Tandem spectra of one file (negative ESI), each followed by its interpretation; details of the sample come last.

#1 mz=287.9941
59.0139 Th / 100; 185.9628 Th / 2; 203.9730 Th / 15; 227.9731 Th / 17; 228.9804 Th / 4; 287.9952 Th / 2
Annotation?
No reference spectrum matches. Candidate ion formulas, none certain: C8H8N3O5P2- (88% of fragment height); C6H11NO8PS- (92% of fragment height). The first would be C8H9N3O5P2 as [M-H]-. Assuming C8H8N3O5P2-: fragments: 227.9731 C6H4N3O3P2-, 203.9730 C4H4N3O3P2-, 59.0139 C2H3O2-. Losses from the precursor: C2H4O2 to 227.9731. Retention time: 672 s. CE 30.

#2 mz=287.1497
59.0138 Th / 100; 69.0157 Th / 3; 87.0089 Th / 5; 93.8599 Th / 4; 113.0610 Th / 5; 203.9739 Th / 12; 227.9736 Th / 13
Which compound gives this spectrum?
Best ion formula, uncertain: C14H23O6-. The spectrum may be mixed. Retention time: 671 s. CE 30.
Peak assignments: 113.0610: C6H9O2-; 87.0089: C3H3O3-; 59.0138: C2H3O2-

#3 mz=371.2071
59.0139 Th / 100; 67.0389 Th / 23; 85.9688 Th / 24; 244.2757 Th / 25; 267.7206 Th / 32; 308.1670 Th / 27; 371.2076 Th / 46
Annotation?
Best ion formula, uncertain: C19H31O7-. The spectrum may be mixed. Retention time: 671 s. CE 30.

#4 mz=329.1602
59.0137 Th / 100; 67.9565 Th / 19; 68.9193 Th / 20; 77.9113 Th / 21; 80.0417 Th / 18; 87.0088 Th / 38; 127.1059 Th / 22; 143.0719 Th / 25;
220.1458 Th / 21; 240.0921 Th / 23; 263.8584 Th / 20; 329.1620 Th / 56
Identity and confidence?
Best ion formula, uncertain: C16H25O7-. This scan alone may not settle the call. The spectrum may be mixed. Retention time: 670 s. CE 30.
Peak assignments: 329.1620: precursor; 220.1458: C14H20O2-•; 143.0719: C7H11O3-; 87.0088: C3H3O3-; 59.0137: C2H3O2-

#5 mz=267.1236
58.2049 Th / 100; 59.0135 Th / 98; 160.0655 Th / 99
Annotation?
The ion is C14H19O5-. Another ion of the same compound would help confirm this. The spectrum may be mixed. Retention time: 671 s. CE 30.

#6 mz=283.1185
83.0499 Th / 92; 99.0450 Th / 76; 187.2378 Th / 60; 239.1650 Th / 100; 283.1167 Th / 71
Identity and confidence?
The ion is C14H19O6-. This scan alone may not settle the call. The spectrum may be mixed. Retention time: 670 s. CE 30.
Peak assignments: 283.1167: precursor; 99.0450: C5H7O2-; 83.0499: C5H7O-

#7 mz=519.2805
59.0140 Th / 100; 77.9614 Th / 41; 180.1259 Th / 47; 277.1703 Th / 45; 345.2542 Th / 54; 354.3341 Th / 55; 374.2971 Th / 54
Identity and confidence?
Best ion formula, uncertain: C25H43O11-. This scan alone may not settle the call. Some main peaks are unassigned, so the spectrum may be mixed. Retention time: 671 s. CE 30.

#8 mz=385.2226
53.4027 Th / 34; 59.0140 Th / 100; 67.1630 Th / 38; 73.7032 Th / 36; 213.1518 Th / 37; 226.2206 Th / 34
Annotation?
Best ion formula, uncertain: C20H33O7-. Some main peaks are unassigned, so the spectrum may be mixed. The spectrum may be mixed. Retention time: 671 s. CE 30.

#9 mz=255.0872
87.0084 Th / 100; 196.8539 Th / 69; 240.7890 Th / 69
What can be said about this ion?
The ion is C12H15O6-. The spectrum may be mixed. Retention time: 671 s. CE 30.

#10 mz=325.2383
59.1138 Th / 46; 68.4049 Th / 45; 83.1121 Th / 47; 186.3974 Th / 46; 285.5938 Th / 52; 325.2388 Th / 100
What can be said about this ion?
Best ion formula, uncertain: C19H33O4-. This scan alone may not settle the call. Some main peaks are unassigned, so the spectrum may be mixed. The spectrum may be mixed. Retention time: 670 s. CE 30.

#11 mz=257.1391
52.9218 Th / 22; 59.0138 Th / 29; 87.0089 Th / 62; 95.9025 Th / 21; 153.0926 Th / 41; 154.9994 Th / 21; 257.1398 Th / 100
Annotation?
Best ion formula, uncertain: C13H21O5-. The spectrum may be mixed. Retention time: 670 s. CE 30.
Peak assignments: 257.1398: precursor; 153.0926: C9H13O2-; 87.0089: C3H3O3-; 59.0138: C2H3O2-

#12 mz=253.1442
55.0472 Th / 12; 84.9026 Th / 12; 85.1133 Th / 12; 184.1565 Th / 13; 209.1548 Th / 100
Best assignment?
C14H21O4-; most likely C14H22O4 as [M-H]-. No structure assigned. The spectrum may be mixed. Retention time: 671 s. CE 30.
Peak assignments: 209.1548: C13H21O2- loss of CO2
Candidates for C14H22O4 [M-H]-, with the chance of each: C=C1C(=O)OC(CCCCCCCC)C1C(=O)O: 0.26; something else: 0.74

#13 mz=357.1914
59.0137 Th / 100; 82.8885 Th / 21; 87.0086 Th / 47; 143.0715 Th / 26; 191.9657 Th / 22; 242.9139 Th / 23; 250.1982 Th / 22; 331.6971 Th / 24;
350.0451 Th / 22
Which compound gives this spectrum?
Best ion formula, uncertain: C18H29O7-. The spectrum may be mixed. Retention time: 670 s. CE 30.
Peak assignments: 143.0715: C7H11O3-; 87.0086: C3H3O3-; 59.0137: C2H3O2-

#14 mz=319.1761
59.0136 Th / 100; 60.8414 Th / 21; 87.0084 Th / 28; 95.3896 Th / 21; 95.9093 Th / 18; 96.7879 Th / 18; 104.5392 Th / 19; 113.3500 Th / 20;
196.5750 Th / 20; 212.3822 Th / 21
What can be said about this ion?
The ion is C15H27O7-. Some main peaks are unassigned, so the spectrum may be mixed. The spectrum may be mixed. Retention time: 671 s. CE 30.

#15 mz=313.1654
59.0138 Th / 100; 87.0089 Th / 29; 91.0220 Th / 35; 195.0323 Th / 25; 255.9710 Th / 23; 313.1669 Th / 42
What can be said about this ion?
Best ion formula, uncertain: C16H25O6-. This scan alone may not settle the call. The spectrum may be mixed. Retention time: 671 s. CE 30.
Peak assignments: 313.1669: precursor; 87.0089: C3H3O3-; 59.0138: C2H3O2-

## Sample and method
Source: Caenorhabditis elegans
MS platform: Thermo Orbitrap ID-X Tribrid
Time: day 1 adult
Medium: NGM plates with OP50, 51 mM NaCl
Material: whole worms (day 1 adults)
Genotype: wild type
Method: negative mode lipidomics, C18
This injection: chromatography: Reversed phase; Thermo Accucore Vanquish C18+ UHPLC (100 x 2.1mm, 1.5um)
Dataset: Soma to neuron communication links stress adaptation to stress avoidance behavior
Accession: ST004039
